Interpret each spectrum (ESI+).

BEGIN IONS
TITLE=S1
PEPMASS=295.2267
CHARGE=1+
149.0233 100
219.1742 94 C15H23O+ (loss of C3H8O2)
123.0806 60
109.1015 55 C8H13+
125.0962 39 C8H13O+
141.0910 34 C8H13O2+
137.0961 30 C9H13O+
95.0860 29 C7H11+
121.1014 28
107.0859 23 C8H11+
95.0496 22 C6H7O+
201.1636 21 C15H21+ (loss of C3H10O3)
177.1637 20 C13H21+
295.2251 19 C18H31O3+ precursor
119.0857 19 C9H11+
99.0808 18 C6H11O+
159.1168 18 C12H15+
277.2159 18 C18H29O2+ (loss of H2O)
END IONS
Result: The ion is C18H31O3+. Confidence 1.00. Retention 9.0 min.

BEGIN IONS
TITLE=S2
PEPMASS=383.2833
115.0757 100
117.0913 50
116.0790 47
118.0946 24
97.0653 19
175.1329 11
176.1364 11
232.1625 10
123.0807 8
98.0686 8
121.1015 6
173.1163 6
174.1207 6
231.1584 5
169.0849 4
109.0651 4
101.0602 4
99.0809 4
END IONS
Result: Ion C18H40NO7+, likely [M+NH4]+ of C18H36O7; structure open. The selected precursor is its M+1 isotope peak. Confidence 0.90. Retention 6.4 min.

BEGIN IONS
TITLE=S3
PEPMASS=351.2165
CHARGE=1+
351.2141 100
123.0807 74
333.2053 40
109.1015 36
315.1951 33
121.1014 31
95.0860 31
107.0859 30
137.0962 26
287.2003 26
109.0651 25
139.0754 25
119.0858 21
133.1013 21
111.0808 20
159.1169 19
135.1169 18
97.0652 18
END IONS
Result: Neutral losses: 2 H2O to 315.1951, CH2O2 + H2O to 287.2003. Low-mass fragments fit 159.1169 C12H15+, 137.0962 C9H13O+, 135.1169 C10H15+, 133.1013 C10H13+, 119.0858 C9H11+, 111.0808 C7H11O+, 109.1015 C8H13+, 109.0651 C7H9O+, 107.0859 C8H11+, 97.0652 C6H9O+, 95.0860 C7H11+. Retention 8.2 min.

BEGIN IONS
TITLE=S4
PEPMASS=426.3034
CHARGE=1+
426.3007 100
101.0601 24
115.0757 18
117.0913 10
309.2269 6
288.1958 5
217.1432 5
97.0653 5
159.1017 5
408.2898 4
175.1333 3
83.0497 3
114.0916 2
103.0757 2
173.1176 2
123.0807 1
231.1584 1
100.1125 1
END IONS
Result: Tentative formulas, best first: C24H44NO3S+ (69% of fragment height). If right, neutral C24H43NO3S, [M+H]+. Assuming C24H44NO3S+: fragments: 175.1333 C9H19O3+, 173.1176 C9H17O3+, 159.1017 C8H15O3+, 117.0913 C6H13O2+, 115.0757 C6H11O2+, 114.0916 C6H12NO+, 103.0757 C5H11O2+, 101.0601 C5H9O2+, 100.1125 C6H14N+, 97.0653 C6H9O+, 83.0497 C5H7O+. Retention 7.7 min.

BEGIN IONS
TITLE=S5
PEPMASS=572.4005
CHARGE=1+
87.0447 100 C4H7O2+
101.0602 98 C5H9O2+
103.0758 11 C5H11O2+
131.0705 5 C6H11O3+
161.1176 4
117.0912 4
89.0603 4
145.0861 3
115.0757 3
147.1017 2
159.1017 2
END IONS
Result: Ion C27H58NO11+, likely [M+NH4]+ of C27H54O11; structure open. Confidence 0.78. Retention 8.7 min.

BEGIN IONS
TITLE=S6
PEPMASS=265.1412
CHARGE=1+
265.1415 100 C13H22NaO4+ precursor
123.0806 21
247.1328 20
107.0859 20 C8H11+
247.1693 19
119.0858 18 C9H11+
109.1015 18 C8H13+
219.1381 17
159.1168 17 C12H15+
205.1224 17 C13H17O2+ (loss of H5NaO2)
95.0860 17 C7H11+
109.0651 16 C7H9O+
97.0652 15 C6H9O+
121.1014 15
207.1369 15 C11H20NaO2+ (loss of C2H2O2)
149.0962 13 C10H13O+
189.1273 13 C13H17O+ (loss of H5NaO3)
187.1118 13 C13H15O+ (loss of H7NaO3)
END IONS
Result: Ion C13H22NaO4+, likely [M+Na]+ of C13H22O4; structure open. Another ion of the same compound would help confirm this. Confidence 0.80. Retention 7.4 min.

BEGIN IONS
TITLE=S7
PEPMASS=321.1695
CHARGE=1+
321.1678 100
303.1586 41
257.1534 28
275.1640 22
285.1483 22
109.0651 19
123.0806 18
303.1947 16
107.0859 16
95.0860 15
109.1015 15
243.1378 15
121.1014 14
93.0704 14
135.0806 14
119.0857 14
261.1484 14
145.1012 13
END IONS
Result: Neutral losses: H2O to 303.1586, 2 H2O to 285.1483, CH2O2 to 275.1640, CH2O2 + H2O to 257.1534. Low-mass fragments fit 145.1012 C11H13+, 135.0806 C9H11O+, 119.0857 C9H11+, 109.1015 C8H13+, 109.0651 C7H9O+, 107.0859 C8H11+, 95.0860 C7H11+, 93.0704 C7H9+. Retention 7.0 min.

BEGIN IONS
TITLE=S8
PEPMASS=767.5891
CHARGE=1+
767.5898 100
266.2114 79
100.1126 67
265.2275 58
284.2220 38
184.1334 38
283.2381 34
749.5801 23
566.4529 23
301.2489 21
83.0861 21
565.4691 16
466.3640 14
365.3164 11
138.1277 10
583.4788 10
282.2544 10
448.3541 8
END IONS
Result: Neutral losses: H2O to 749.5801. Low-mass fragments fit 138.1277 C9H16N+, 100.1126 C6H14N+, 83.0861 C6H11+. Retention 9.0 min.

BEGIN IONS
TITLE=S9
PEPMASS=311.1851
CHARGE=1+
123.0806 100
121.0650 23 C8H9O+
101.0601 13 C5H9O2+
109.1015 8 C8H13+
97.0652 7 C6H9O+
111.0808 7 C7H11O+
107.0859 7 C8H11+
293.1747 7 C17H25O4+ (loss of H2O)
95.0860 6 C7H11+
311.1829 6 C17H27O5+ precursor
217.1223 6 C14H17O2+ (loss of C3H10O3)
121.1014 6
109.0651 6 C7H9O+
275.1641 6 C17H23O3+ (loss of 2 H2O)
175.1117 6 C12H15O+
171.1165 5 C13H15+
137.0961 5 C9H13O+
265.1437 5 C15H21O4+ (loss of C2H6O)
END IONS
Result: Tentative composition C17H27O5+. A better scan would help confirm this. Confidence 0.82. Retention 6.3 min.

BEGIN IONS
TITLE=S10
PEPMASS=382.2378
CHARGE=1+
382.2374 100 C24H32NO3+ precursor
115.0756 24 C6H11O2+
251.1852 16
117.0912 9 C6H13O2+
97.0652 6 C6H9O+
347.1852 3
169.1010 3 C13H13+
158.0963 3 C11H12N+
175.1330 2 C9H19O3+
171.1168 2 C13H15+
329.1743 2
365.1959 2
301.1797 2 C19H25O3+ (loss of C5H7N)
173.1174 1 C9H17O3+
186.1275 1 C13H16N+
123.0807 1
319.1901 1
87.0446 1 C4H7O2+
END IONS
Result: Tentative composition C24H32NO3+. The call may need more than this one scan. Confidence 0.70. Retention 7.5 min.

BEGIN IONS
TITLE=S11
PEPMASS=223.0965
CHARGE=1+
149.0234 100 C8H5O3+ (loss of C4H10O)
177.0547 24 C10H9O3+ (loss of C2H6O)
107.0859 7 C8H11+
205.1588 7
165.1274 6
121.1014 6
95.0860 6 C7H11+
163.1482 6
109.1015 6 C8H13+
123.0807 5
147.1169 5
187.1482 4
163.1117 4
81.0705 3
135.1170 3
177.1637 3
145.1013 3
119.0857 3
END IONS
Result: [M+H]+ of C12H14O4; a weak lead is Monobutyl phthalate, CCCCOC(=O)c1ccccc1C(=O)O or something close to it. Class: Benzene and substituted derivatives. Confidence 0.61. Retention 9.0 min.
Possible structures for C12H14O4 [M+H]+ (probability): Monobutyl phthalate, CCCCOC(=O)c1ccccc1C(=O)O, p=0.35 | Diethyl phthalate, CCOC(=O)c1ccccc1C(=O)OCC, p=0.11 | not listed, p=0.54

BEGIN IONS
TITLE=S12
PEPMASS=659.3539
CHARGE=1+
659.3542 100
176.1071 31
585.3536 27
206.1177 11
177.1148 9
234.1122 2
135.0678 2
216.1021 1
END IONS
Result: Neutral losses: C2H2O3 to 585.3536. Tentative formulas, best first: C35H51N2O10+ (93% of fragment height). Retention 6.2 min.

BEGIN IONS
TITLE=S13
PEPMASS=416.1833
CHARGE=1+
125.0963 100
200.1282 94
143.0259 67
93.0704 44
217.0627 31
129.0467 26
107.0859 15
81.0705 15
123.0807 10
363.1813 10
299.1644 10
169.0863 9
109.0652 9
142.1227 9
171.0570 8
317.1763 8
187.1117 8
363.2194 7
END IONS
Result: Low-mass fragments fit 169.0863 C9H13O3+, 142.1227 C8H16NO+, 125.0963 C8H13O+, 109.0652 C7H9O+, 107.0859 C8H11+, 93.0704 C7H9+, 81.0705 C6H9+. Tentative formulas, best first: C19H31NO7P+ (97% of fragment height). Retention 6.7 min.

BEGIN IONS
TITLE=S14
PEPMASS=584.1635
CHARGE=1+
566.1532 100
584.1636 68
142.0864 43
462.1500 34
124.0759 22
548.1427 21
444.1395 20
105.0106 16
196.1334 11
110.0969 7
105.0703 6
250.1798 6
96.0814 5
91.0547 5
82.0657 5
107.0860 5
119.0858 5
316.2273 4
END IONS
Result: Neutral losses: H2O to 566.1532, 2 H2O to 548.1427. Low-mass fragments fit 142.0864 C7H12NO2+, 124.0759 C7H10NO+, 110.0969 C7H12N+, 105.0703 C8H9+, 96.0814 C6H10N+, 91.0547 C7H7+, 82.0657 C5H8N+. Retention 7.0 min.

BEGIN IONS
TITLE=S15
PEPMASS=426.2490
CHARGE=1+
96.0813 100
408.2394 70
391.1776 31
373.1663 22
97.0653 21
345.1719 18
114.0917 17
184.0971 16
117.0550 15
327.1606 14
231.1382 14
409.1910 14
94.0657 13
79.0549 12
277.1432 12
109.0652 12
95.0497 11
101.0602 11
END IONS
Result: Neutral losses: H2O to 408.2394. Low-mass fragments fit 117.0550 C5H9O3+, 114.0917 C6H12NO+, 109.0652 C7H9O+, 101.0602 C5H9O2+, 97.0653 C6H9O+, 96.0813 C6H10N+, 95.0497 C6H7O+, 94.0657 C6H8N+. Retention 6.1 min.

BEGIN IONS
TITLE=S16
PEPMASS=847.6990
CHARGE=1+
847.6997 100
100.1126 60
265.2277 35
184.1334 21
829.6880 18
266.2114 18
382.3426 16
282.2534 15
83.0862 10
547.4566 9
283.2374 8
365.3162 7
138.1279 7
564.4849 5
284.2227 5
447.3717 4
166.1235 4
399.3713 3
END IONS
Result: Low-mass fragments fit 138.1279 C9H16N+, 100.1126 C6H14N+, 83.0862 C6H11+. Retention 9.0 min.

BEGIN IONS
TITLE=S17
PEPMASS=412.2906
103.0758 100 C5H11O2+
101.0602 82 C5H9O2+
115.0757 58 C6H11O2+
147.1016 54 C7H15O3+
89.0603 36 C4H9O2+
161.1173 23 C8H17O3+
377.1583 15
97.0653 14 C6H9O+
205.1433 10 C10H21O4+
412.2898 8 C19H42NO8+ precursor
359.1476 8
331.1533 8
395.1711 8
349.1638 6
319.2115 6 C16H31O6+ (loss of C3H11NO2)
159.1016 5 C8H15O3+
313.1428 5
117.0913 5 C6H13O2+
END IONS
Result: Ion C19H42NO8+, likely [M+NH4]+ of C19H38O8; structure open. Confidence 0.82. Retention 5.9 min.

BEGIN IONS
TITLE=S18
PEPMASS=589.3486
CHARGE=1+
545.3588 100 C31H49N2O6+ (loss of CO2)
589.3487 20 C32H49N2O8+ precursor
527.3482 15 C31H47N2O5+ (loss of CH2O3)
178.1227 10 C11H16NO+
105.0703 9 C8H9+
168.1020 9 C9H14NO2+
114.0916 8 C6H12NO+
150.0914 8 C9H12NO+
196.1334 6 C11H18NO2+
79.0538 6 C6H7+
336.2532 6 C20H34NO3+
94.0645 5 C6H8N+
133.1013 5 C10H13+
91.0536 4 C7H7+
96.0801 4
168.1383 4
509.3376 4
107.0859 3
END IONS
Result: Tentative composition C32H49N2O8+. Confidence 0.79. Retention 6.8 min.

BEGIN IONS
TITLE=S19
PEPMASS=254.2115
254.2117 100 C15H28NO2+ precursor
218.1622 59
236.1730 48
95.0860 39 C7H11+
208.2060 37 C14H26N+ (loss of CH2O2)
109.1015 35 C8H13+
176.1517 32
121.1014 31
107.0859 30 C8H11+
194.1623 29
160.1202 29
178.1310 28
83.0861 25 C6H11+
81.0705 22 C6H9+
108.0893 20
135.1169 20 C10H15+
125.0963 18 C8H13O+
190.1673 17
END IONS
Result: The ion is C15H28NO2+. Confidence 0.98. Retention 8.9 min.

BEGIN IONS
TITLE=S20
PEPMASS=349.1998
349.1989 100 C18H30NaO5+ precursor
157.1223 30 C9H17O2+
115.0757 19 C6H11O2+
331.1896 16 C18H28NaO4+ (loss of H2O)
99.0809 15 C6H11O+
123.0807 14
81.0705 12 C6H9+
97.0652 10 C6H9O+
107.0859 9 C8H11+
261.1828 9 C15H26NaO2+ (loss of C3H4O3)
109.1015 9 C8H13+
95.0860 9 C7H11+
121.1015 9
313.1797 7
109.0651 7 C7H9O+
133.1012 7 C10H13+
117.0914 7 C6H13O2+
303.1949 6
END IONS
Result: Tentative composition C18H30NaO5+. Another ion of the same compound would help confirm this. Confidence 0.73. Retention 8.3 min.

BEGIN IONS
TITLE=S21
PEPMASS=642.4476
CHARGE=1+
642.4488 100 C37H60N3O6+ precursor
624.4373 37 C37H58N3O5+ (loss of H2O)
166.1227 13 C10H16NO+
606.4268 13 C37H56N3O4+ (loss of 2 H2O)
164.1435 13 C11H18N+
272.2008 11 C18H26NO+
98.0969 7 C6H12N+
290.2114 7 C18H28NO2+
162.1279 6 C11H16N+
150.1277 6 C10H16N+
89.0602 6
124.0756 5 C7H10NO+
148.1122 5 C10H14N+
107.0859 5 C8H11+
168.1382 5 C10H18NO+
122.0967 5 C8H12N+
138.0915 4 C8H12NO+
121.1016 4
END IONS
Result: Tentative composition C37H60N3O6+. Confidence 0.54. Retention 9.2 min.

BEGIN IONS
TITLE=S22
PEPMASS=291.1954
291.1949 100 C18H27O3+ precursor
199.2251 90
273.2618 65
109.0652 47 C7H9O+
273.1851 40 C18H25O2+ (loss of H2O)
225.2407 34
123.0807 27
95.0860 27 C7H11+
135.0806 26 C9H11O+
121.1014 25
107.0859 22 C8H11+
109.1016 22 C8H13+
198.2216 22
273.1494 19
95.0497 18 C6H7O+
137.0962 18 C9H13O+
119.0857 17 C9H11+
187.2252 17
END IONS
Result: The ion is C18H27O3+. Confidence 0.99. Retention 8.5 min.
Possible structures for C18H26O3 [M+H]+ (probability): Inocoterone acetate, CCC1=C2CCC3(C)C(OC(C)=O)CCC3C2CCC1=O, p=0.16 | COC(=O)C1(C)CCCC2(C)C(C=CC(C)=O)=CCCC12, p=0.08 | not listed, p=0.76

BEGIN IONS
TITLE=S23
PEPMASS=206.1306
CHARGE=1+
206.1309 100 C10H21ClNO+ precursor
135.1169 34
153.1275 26
97.0653 16 C6H9O+
107.0859 15 C8H11+ (loss of C2H10ClNO)
111.1172 15 C8H15+ (loss of C2H6ClNO)
100.0762 14 C5H10NO+
170.1540 13 C10H20NO+ (loss of HCl)
95.0860 11 C7H11+
93.0704 11 C7H9+
83.0861 11 C6H11+
114.0917 10 C6H12NO+ (loss of C4H9Cl)
81.0705 9 C6H9+
111.0809 9 C7H11O+ (loss of C3H10ClN)
109.1016 7 C8H13+ (loss of C2H8ClNO)
86.0606 7 C4H8NO+
128.1435 4 C8H18N+ (loss of C2H3ClO)
83.0498 3 C5H7O+
END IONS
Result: Tentative composition C10H21ClNO+. Confidence 0.80. Retention 8.6 min.

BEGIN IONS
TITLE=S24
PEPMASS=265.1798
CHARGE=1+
100.0761 100
109.1015 87 C8H13+
123.0807 71
247.1693 60 C16H23O2+ (loss of H2O)
265.1796 55 C16H25O3+ precursor
119.0858 54 C9H11+
137.0962 51 C9H13O+
123.1170 50 C9H15+
95.0860 48 C7H11+
149.1325 44 C11H17+
107.0859 43 C8H11+
133.1013 41 C10H13+
159.1169 41 C12H15+
121.1014 36
189.1637 34 C14H21+ (loss of C2H4O3)
219.1740 33 C15H23O+ (loss of CH2O2)
111.0808 32 C7H11O+
125.0963 29 C8H13O+
END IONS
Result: The ion is C16H25O3+. Confidence 0.99. Retention 8.8 min.

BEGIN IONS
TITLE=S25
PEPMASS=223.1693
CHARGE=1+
181.0860 100
123.0807 73
109.1015 68 C8H13+
107.0859 67 C8H11+
147.1169 65 C11H15+ (loss of C3H8O2)
223.1689 55 C14H23O2+ precursor
121.1014 53
163.1117 52 C11H15O+ (loss of C3H8O)
119.0858 40 C9H11+
127.1119 40 C8H15O+ (loss of C6H8O)
205.1588 40 C14H21O+ (loss of H2O)
95.0860 39 C7H11+
145.1013 38 C11H13+ (loss of C3H10O2)
165.1275 37 C11H17O+ (loss of C3H6O)
123.1171 36 C9H15+
205.1225 34
187.1482 32 C14H19+ (loss of 2 H2O)
177.1275 30 C12H17O+ (loss of C2H6O)
END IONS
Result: The ion is C14H23O2+. Confidence 1.00. Retention 7.7 min.

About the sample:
Organism listed for the study: Bacillariophyta
MS platform: Q Exactive
Preparation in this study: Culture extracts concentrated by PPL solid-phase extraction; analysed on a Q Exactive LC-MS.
Extract: PPL solid-phase extraction
Project: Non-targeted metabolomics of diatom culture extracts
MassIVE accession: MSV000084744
